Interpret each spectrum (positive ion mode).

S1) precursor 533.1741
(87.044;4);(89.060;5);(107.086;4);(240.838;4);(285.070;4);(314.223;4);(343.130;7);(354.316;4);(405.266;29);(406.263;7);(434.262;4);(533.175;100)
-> Fragments with one fitting formula: 107.086 C8H11+, 89.060 C4H9O2+, 87.044 C4H7O2+. Often a marker: 89.060 (polyethylene glycol unit); isomers are possible. It comes off at 614 s.

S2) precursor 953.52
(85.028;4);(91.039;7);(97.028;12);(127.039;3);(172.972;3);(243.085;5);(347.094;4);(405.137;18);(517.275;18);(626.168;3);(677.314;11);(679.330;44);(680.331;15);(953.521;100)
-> Fragments with one fitting formula: 91.039 C3H7O3+, 85.028 C4H5O2+. It comes off at 676 s.

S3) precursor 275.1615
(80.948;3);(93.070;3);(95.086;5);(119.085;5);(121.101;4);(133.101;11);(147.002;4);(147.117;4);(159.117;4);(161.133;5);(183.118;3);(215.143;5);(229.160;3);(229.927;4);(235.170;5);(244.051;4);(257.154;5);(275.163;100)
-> Fragments with one fitting formula: 133.101 C10H13+, 119.085 C9H11+, 95.086 C7H11+. It comes off at 595 s.

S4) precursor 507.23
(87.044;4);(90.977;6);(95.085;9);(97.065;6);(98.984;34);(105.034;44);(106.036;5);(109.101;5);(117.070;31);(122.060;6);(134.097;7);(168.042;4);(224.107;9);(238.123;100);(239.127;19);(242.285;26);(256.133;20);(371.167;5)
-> Fragments with one fitting formula: 134.097 C9H12N+, 117.070 C9H9+, 95.085 C7H11+. It comes off at 609 s.

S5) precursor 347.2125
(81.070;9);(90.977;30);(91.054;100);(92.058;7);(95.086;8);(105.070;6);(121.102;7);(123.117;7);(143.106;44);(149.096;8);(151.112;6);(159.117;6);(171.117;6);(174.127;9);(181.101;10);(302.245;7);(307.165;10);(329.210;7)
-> Fragments with one fitting formula: 95.086 C7H11+, 91.054 C7H7+, 81.070 C6H9+. Often a marker: 91.054 (benzyl or tropylium); isomers are possible. It comes off at 627 s.

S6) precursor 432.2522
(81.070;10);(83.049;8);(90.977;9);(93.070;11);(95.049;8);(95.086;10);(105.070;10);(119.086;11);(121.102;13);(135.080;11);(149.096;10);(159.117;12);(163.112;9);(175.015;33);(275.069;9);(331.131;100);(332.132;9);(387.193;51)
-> Fragments with one fitting formula: 159.117 C12H15+, 121.102 C9H13+, 119.086 C9H11+. It comes off at 574 s.

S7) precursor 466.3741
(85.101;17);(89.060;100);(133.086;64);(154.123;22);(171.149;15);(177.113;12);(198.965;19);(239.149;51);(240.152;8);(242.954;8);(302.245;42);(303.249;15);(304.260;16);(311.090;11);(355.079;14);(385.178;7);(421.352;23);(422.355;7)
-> Fragments with one fitting formula: 89.060 C4H9O2+, 85.101 C6H13+. Often a marker: 89.060 (polyethylene glycol unit); isomers are possible. It comes off at 677 s.

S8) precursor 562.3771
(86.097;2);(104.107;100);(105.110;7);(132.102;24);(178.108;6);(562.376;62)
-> Fragments with one fitting formula: 104.107 C5H14NO+. Often a marker: 104.107 (choline); isomers are possible. It comes off at 596 s.

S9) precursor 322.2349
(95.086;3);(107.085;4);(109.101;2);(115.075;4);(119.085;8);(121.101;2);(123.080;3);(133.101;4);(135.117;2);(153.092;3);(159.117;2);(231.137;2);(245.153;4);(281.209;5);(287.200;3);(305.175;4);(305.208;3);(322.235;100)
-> Fragments with one fitting formula: 119.085 C9H11+, 107.085 C8H11+, 95.086 C7H11+. It comes off at 573 s.

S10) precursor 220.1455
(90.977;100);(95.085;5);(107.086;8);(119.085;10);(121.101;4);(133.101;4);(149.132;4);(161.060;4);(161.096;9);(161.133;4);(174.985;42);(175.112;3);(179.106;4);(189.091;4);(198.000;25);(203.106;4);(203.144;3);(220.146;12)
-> Fragments with one fitting formula: 119.085 C9H11+, 107.086 C8H11+. It comes off at 564 s.

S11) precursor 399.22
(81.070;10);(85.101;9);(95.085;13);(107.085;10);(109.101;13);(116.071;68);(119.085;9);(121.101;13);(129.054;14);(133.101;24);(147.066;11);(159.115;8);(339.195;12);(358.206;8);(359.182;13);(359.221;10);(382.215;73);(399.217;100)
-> Fragments with one fitting formula: 133.101 C10H13+, 116.071 C5H10NO2+, 109.101 C8H13+. It comes off at 569 s.

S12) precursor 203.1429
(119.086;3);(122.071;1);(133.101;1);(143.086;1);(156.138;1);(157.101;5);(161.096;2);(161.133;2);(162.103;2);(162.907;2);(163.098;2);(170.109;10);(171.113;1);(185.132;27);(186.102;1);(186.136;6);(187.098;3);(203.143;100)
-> Fragments with one fitting formula: 161.133 C12H17+, 157.101 C12H13+, 119.086 C9H11+. It comes off at 623 s.

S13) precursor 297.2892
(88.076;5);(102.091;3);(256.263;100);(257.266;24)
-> Fragments with one fitting formula: 88.076 C4H10NO+. It comes off at 673 s.

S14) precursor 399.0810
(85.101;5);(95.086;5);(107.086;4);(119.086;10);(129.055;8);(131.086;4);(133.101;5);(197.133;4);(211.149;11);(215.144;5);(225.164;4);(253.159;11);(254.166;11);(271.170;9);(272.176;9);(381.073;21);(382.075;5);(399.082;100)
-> Fragments with one fitting formula: 119.086 C9H11+, 95.086 C7H11+, 85.101 C6H13+. It comes off at 585 s.

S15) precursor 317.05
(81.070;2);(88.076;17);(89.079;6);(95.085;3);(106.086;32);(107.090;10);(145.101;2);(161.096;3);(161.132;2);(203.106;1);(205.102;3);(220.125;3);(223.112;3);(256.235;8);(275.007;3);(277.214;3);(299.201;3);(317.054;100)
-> Fragments with one fitting formula: 106.086 C4H12NO2+, 95.085 C7H11+, 88.076 C4H10NO+. It comes off at 621 s.

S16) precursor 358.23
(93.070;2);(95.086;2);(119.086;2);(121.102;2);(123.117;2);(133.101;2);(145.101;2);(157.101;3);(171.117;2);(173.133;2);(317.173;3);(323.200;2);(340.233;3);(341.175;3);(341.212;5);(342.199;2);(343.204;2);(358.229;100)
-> Fragments with one fitting formula: 157.101 C12H13+, 145.101 C11H13+, 119.086 C9H11+. It comes off at 571 s.

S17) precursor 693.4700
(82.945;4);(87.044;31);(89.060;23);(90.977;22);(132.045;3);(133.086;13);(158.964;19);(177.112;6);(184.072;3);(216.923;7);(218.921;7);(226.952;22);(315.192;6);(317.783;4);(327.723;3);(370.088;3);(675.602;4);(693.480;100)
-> Fragments with one fitting formula: 89.060 C4H9O2+, 87.044 C4H7O2+. Often a marker: 89.060 (polyethylene glycol unit); isomers are possible. It comes off at 648 s.

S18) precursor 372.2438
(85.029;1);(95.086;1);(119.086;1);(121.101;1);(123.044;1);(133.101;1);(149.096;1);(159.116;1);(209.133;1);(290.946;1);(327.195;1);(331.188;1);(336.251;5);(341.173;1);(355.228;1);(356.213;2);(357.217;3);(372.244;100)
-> Fragments with one fitting formula: 133.101 C10H13+, 95.086 C7H11+, 85.029 C4H5O2+. It comes off at 592 s.

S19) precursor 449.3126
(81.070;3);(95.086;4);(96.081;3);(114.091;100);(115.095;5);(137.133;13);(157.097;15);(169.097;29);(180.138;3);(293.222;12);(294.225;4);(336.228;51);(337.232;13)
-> Fragments with one fitting formula: 137.133 C10H17+. It comes off at 619 s.

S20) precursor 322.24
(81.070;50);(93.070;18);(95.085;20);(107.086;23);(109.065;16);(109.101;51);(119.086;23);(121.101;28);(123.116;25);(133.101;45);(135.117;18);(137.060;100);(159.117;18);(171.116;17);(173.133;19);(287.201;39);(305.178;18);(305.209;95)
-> Fragments with one fitting formula: 133.101 C10H13+, 109.101 C8H13+, 81.070 C6H9+. It comes off at 587 s.

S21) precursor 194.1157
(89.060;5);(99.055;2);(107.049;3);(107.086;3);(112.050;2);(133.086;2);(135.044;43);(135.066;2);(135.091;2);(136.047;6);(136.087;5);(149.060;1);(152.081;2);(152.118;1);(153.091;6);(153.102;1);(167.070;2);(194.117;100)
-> Fragments with one fitting formula: 107.086 C8H11+, 89.060 C4H9O2+. It comes off at 646 s.

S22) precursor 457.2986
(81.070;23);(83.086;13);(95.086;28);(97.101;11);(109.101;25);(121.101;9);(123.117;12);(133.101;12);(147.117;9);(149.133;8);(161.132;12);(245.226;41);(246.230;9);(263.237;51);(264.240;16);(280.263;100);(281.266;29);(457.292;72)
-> Fragments with one fitting formula: 109.101 C8H13+, 95.086 C7H11+, 81.070 C6H9+. It comes off at 669 s.

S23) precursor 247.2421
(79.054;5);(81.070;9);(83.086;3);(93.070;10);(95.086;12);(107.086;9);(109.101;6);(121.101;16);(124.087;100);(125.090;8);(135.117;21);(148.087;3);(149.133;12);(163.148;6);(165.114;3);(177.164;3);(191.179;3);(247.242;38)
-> Fragments with one fitting formula: 135.117 C10H15+, 121.101 C9H13+, 95.086 C7H11+. It comes off at 675 s.

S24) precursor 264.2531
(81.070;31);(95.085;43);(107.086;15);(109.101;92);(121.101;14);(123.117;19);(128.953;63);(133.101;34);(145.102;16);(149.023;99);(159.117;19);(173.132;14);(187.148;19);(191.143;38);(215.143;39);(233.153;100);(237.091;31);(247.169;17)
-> Unknown. It comes off at 594 s.

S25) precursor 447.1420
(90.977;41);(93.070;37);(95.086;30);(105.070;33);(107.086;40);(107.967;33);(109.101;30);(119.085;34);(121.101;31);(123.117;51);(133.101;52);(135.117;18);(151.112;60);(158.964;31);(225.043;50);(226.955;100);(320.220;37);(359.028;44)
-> Fragments with one fitting formula: 133.101 C10H13+, 123.117 C9H15+, 107.086 C8H11+. It comes off at 614 s.

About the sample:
Source given for the study: environmental samples
Instrument: Q Exactive
Preparation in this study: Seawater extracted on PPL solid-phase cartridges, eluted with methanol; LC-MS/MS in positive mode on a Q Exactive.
Material: seawater dissolved organic matter
Method: positive mode
Extract: PPL solid-phase extraction
Dataset: Marine DOM Hawaii K-Bay Survey
Tags: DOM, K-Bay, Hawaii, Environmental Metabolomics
